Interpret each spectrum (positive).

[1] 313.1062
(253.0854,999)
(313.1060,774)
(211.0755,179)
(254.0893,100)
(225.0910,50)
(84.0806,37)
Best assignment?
Ion formula probably C18H17O5+. (p = 0.63). tR 234 s.
Peak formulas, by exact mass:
  m/z 313.1060 C18H17O5+ (precursor)
  m/z 253.0854 C16H13O3+ loss of C2H4O2
  m/z 225.0910 C15H13O2+ loss of C3H4O3
  m/z 211.0755 C14H11O2+
Chance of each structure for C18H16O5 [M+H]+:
  Combretastatin D-1, O=C1CCc2ccc(O)c(c2)Oc2ccc(cc2)C2OC2CO1, p=0.26
  O=C1CCc2ccc(O)c(c2)Oc2cccc(c2)C2OC2CO1, p=0.04
  other, p=0.70

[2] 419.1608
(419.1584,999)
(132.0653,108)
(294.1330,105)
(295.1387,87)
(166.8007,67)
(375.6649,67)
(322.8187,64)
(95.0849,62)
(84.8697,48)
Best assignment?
Ion C19H28N2NaO5S+, likely [M+Na]+ of C19H28N2O5S; structure open. A better scan would help confirm this. (p = 0.90). tR 234 s.
Peak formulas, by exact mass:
  m/z 419.1584 C19H28N2NaO5S+ (precursor)
  m/z 294.1330 C15H20NO5+
  m/z 132.0653 C5H10NO3+
  m/z 95.0849 C7H11+
Chance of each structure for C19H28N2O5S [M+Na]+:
  CC(C)(CO)C(O)C(=O)NCCC(=O)NCCSC(=O)Cc1ccccc1 (in silico), p=0.17
  other, p=0.83

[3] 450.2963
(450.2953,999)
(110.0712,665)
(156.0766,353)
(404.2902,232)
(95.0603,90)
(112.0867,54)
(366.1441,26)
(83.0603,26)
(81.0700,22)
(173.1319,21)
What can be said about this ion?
Ion C24H40N3O5+, likely [M+H]+ of C24H39N3O5; structure open. Class: Carboxylic acids and derivatives. (p = 0.76). tR 234 s.
Peak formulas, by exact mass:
  m/z 450.2953 C24H40N3O5+ (precursor)
  m/z 404.2902 C23H38N3O3+ loss of CH2O2
  m/z 156.0766 C6H10N3O2+
  m/z 112.0867 C5H10N3+
  m/z 110.0712 C5H8N3+
  m/z 95.0603 C5H7N2+

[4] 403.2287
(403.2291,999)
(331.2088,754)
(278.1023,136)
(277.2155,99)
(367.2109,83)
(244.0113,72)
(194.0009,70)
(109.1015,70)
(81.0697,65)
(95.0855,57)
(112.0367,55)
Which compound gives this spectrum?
Ion C18H36NaO8+, likely [M+Na]+ of C18H36O8; structure open. A better scan would help confirm this. (p = 0.85). tR 236 s.
Peak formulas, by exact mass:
  m/z 403.2291 C18H36NaO8+ (precursor)
  m/z 331.2088 C15H32NaO6+ loss of C3H4O2
  m/z 109.1015 C8H13+
  m/z 95.0855 C7H11+
  m/z 81.0697 C6H9+
Chance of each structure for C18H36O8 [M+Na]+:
  CCC(C)COCCOCCOCCOCCOCCOCCC(=O)O, p=0.27
  CCCCCOCCOCCOCCOCCOCCOCCC(=O)O, p=0.24
  other, p=0.49

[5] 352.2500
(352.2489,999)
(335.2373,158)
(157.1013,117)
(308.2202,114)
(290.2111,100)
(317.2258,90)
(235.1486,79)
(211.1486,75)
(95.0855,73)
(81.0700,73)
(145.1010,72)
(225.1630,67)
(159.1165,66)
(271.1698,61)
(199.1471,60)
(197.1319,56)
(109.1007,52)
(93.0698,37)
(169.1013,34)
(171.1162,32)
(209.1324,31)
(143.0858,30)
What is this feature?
Ion formula probably C20H34NO4+. (p = 0.78). tR 237 s.
Peak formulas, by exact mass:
  m/z 352.2489 C20H34NO4+ (precursor)
  m/z 290.2111 C18H28NO2+ loss of C2H6O2
  m/z 271.1698 C18H23O2+ loss of C2H11NO2
  m/z 235.1486 C18H19+
  m/z 225.1630 C17H21+
  m/z 171.1162 C13H15+
  m/z 169.1013 C13H13+
  m/z 159.1165 C12H15+
  m/z 157.1013 C12H13+
  m/z 145.1010 C11H13+
  m/z 143.0858 C11H11+
  m/z 109.1007 C8H13+
  m/z 95.0855 C7H11+
  m/z 93.0698 C7H9+
  m/z 81.0700 C6H9+

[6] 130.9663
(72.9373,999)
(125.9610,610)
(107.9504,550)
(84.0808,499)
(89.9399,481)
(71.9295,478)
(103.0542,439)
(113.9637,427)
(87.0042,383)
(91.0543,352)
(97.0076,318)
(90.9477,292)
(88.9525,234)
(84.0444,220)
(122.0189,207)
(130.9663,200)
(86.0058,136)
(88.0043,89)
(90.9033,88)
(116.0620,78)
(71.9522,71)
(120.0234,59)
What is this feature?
Likely inorganic or metal-containing ion. (p = 0.80). tR 239 s.

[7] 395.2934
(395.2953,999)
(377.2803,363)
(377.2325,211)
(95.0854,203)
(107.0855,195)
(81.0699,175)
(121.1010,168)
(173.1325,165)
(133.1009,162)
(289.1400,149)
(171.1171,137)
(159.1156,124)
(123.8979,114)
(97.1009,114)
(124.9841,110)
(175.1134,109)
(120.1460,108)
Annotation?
Ion formula probably C27H39O2+. (p = 0.71). tR 239 s.
Peak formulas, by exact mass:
  m/z 395.2953 C27H39O2+ (precursor)
  m/z 173.1325 C13H17+
  m/z 171.1171 C13H15+
  m/z 133.1009 C10H13+
  m/z 121.1010 C9H13+
  m/z 107.0855 C8H11+
  m/z 97.1009 C7H13+
  m/z 95.0854 C7H11+
  m/z 81.0699 C6H9+
Chance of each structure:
  Calcipotriol, C=C1C(=CC=C2CCCC3(C)C2CCC3C(C)C=CC(O)C2CC2)CC(O)CC1O as [M+H-H2O]+, p=0.30
  CC(CC#CC(C)(C)O)C1CCC2C3CC=C4C=C(O)C=CC4(C)C3CCC12C as [M+H]+, p=0.05
  C=C1CCC(O)CC1=CC=C1CCCC2(C)C(C(C)CC#CC(C)(C)O)=CCC12 as [M+H]+, p=0.05
  other, p=0.60

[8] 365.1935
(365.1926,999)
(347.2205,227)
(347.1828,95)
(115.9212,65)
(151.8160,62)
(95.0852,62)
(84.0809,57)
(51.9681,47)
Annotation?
Mass differences fit H2O to 347.1828. Fragments with one fitting formula: 95.0852 C7H11+, 84.0809 C5H10N+. Often a marker: 84.0809 (lysine or pipecolate immonium); isomers are possible. tR 240 s.

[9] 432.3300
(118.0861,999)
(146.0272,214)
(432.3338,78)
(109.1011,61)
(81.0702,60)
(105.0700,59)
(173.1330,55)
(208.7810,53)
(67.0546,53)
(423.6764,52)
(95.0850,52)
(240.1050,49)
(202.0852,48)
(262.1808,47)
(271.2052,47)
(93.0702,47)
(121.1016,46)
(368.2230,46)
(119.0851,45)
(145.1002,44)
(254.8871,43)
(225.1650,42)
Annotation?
Fragments with one fitting formula: 173.1330 C13H17+, 118.0861 C5H12NO2+, 109.1011 C8H13+, 105.0700 C8H9+, 95.0850 C7H11+, 81.0702 C6H9+, 67.0546 C5H7+. Candidate ion formulas, none certain: C23H46NO6+ (score 0.16, explains 56%). tR 242 s.

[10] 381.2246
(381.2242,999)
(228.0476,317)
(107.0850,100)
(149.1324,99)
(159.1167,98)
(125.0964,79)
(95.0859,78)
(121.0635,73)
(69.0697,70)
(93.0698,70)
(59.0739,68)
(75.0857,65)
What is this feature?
Ion formula probably C19H34NaO6+. Another ion of the same compound would help confirm this. (p = 0.67). tR 244 s.
Peak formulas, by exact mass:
  m/z 381.2242 C19H34NaO6+ (precursor)
  m/z 159.1167 C12H15+
  m/z 149.1324 C11H17+
  m/z 125.0964 C8H13O+
  m/z 107.0850 C8H11+
  m/z 95.0859 C7H11+
  m/z 93.0698 C7H9+
  m/z 69.0697 C5H9+

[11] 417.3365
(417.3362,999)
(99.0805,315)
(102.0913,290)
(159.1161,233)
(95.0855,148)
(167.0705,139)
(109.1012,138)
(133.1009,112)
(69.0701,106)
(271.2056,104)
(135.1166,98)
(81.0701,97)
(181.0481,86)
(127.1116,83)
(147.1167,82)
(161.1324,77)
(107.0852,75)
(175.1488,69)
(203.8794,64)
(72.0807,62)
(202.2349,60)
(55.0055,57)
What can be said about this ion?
Ion formula probably C27H45O3+. (p = 0.70). tR 245 s.
Peak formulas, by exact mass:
  m/z 417.3362 C27H45O3+ (precursor)
  m/z 271.2056 C19H27O+
  m/z 175.1488 C13H19+
  m/z 167.0705 C9H11O3+
  m/z 161.1324 C12H17+
  m/z 159.1161 C12H15+
  m/z 147.1167 C11H15+
  m/z 135.1166 C10H15+
  m/z 133.1009 C10H13+
  m/z 127.1116 C8H15O+
  m/z 109.1012 C8H13+
  m/z 107.0852 C8H11+
  m/z 99.0805 C6H11O+
  m/z 95.0855 C7H11+
  m/z 81.0701 C6H9+
  m/z 69.0701 C5H9+
Chance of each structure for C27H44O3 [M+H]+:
  epoxy-7alpha-hydroxycholesterol, CC(CCC1OC1(C)C)C1CCC2C3C(O)C=C4CC(O)CCC4(C)C3CCC12C, p=0.13
  Calcitriol, C=C1C(=CC=C2CCCC3(C)C2CCC3C(C)CCCC(C)(C)O)CC(O)CC1O, p=0.12
  Secalciferol, C=C1CCC(O)CC1=CC=C1CCCC2(C)C1CCC2C(C)CCC(O)C(C)(C)O, p=0.11
  CCOC(=O)CCCC(C)C1CCC2C3CC=C4CC(O)CCC4(C)C3CCC12C, p=0.03
  other, p=0.61

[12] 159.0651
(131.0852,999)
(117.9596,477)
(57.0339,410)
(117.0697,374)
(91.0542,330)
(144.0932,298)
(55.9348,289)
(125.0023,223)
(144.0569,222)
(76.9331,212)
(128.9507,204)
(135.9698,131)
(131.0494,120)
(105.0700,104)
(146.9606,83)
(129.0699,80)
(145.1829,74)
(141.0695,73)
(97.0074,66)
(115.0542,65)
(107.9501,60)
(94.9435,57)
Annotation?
Ion formula probably C7H11O4+. A better scan would help confirm this. tR 246 s.

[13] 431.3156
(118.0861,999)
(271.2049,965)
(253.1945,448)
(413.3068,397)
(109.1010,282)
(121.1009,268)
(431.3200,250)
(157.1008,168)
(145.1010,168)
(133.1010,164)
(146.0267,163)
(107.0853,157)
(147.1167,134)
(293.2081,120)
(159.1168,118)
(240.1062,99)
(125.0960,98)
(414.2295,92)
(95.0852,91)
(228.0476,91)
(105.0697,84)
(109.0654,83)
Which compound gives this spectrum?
Ion formula probably C27H43O4+. A better scan would help confirm this. (p = 0.71). tR 246 s.
Peak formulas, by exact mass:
  m/z 431.3200 C27H43O4+ (precursor)
  m/z 271.2049 C19H27O+
  m/z 253.1945 C19H25+
  m/z 159.1168 C12H15+
  m/z 157.1008 C12H13+
  m/z 147.1167 C11H15+
  m/z 145.1010 C11H13+
  m/z 133.1010 C10H13+
  m/z 125.0960 C8H13O+
  m/z 121.1009 C9H13+
  m/z 109.1010 C8H13+
  m/z 109.0654 C7H9O+
  m/z 107.0853 C8H11+
  m/z 105.0697 C8H9+
  m/z 95.0852 C7H11+

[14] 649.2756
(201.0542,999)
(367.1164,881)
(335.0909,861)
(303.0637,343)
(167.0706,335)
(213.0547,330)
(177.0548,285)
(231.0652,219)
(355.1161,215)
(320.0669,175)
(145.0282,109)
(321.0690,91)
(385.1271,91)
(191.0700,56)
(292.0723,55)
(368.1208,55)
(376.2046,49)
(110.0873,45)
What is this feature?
Ion C35H41N2O10+, likely [M+H]+ of C35H40N2O10; structure open. (p = 0.85). tR 248 s.
Peak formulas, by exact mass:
  m/z 385.1271 C21H21O7+
  m/z 376.2046 C28H26N+
  m/z 367.1164 C21H19O6+
  m/z 355.1161 C20H19O6+
  m/z 335.0909 C20H15O5+
  m/z 320.0669 C19H12O5+•
  m/z 231.0652 C13H11O4+
  m/z 213.0547 C13H9O3+
  m/z 201.0542 C12H9O3+
  m/z 191.0700 C11H11O3+
  m/z 177.0548 C10H9O3+
  m/z 167.0706 C9H11O3+
  m/z 145.0282 C9H5O2+
Chance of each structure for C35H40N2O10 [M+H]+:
  COc1cc(C=CC(=O)NCCCCNC(=O)C=Cc2cc(OC)c3c(c2)C(CO)C(c2cc(OC)c(O)c(OC)c2)O3)ccc1O (in silico), p=0.10
  other, p=0.90

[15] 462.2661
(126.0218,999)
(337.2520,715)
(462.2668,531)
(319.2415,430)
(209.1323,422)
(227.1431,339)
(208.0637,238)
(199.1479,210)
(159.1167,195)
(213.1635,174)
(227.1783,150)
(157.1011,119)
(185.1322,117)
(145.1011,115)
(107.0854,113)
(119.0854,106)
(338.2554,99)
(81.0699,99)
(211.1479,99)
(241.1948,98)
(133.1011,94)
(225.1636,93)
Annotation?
Ion formula probably C26H40NO4S+. (p = 0.64). tR 248 s.
Peak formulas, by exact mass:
  m/z 462.2668 C26H40NO4S+ (precursor)
  m/z 337.2520 C24H33O+
  m/z 319.2415 C24H31+
  m/z 241.1948 C18H25+
  m/z 227.1783 C17H23+
  m/z 227.1431 C16H19O+
  m/z 225.1636 C17H21+
  m/z 213.1635 C16H21+
  m/z 211.1479 C16H19+
  m/z 209.1323 C16H17+
  m/z 208.0637 C7H14NO4S+
  m/z 199.1479 C15H19+
  m/z 185.1322 C14H17+
  m/z 159.1167 C12H15+
  m/z 157.1011 C12H13+
  m/z 145.1011 C11H13+
  m/z 133.1011 C10H13+
  m/z 126.0218 C2H8NO3S+
  m/z 119.0854 C9H11+
  m/z 107.0854 C8H11+
  m/z 81.0699 C6H9+

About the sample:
Sample origin: Mus musculus
MS platform: Q Exactive
Treatment: MV
Method: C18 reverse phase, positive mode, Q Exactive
Sleep: ad libitum
Strain: C57BL/6N
Extract: methanol-water (1:1)
Material: stool
Time: pre sleep deprivation
Latitude and longitude as deposited: 42.06 N, 87.67 W
Study: ONR Primary - Stool
Keywords: sleep, GNPS, ONR, Stool, Metabolomics
